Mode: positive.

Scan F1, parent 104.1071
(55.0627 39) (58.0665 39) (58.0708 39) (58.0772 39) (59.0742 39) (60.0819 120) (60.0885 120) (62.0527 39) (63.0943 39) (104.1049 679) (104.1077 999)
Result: Main product ions: 60.0819 C3H10N+, 58.0665 C3H8N+. Tentatively Choline, C[N+](C)(C)CCO (C5H14NO, [M]+). RT = 3.9 min

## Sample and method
Preparation in this study: Plasma lipid extraction; UPLC (ACQUITY H-Class) coupled to TripleTOF 5600 mass spectrometer.
Run type: pooled QC
Study: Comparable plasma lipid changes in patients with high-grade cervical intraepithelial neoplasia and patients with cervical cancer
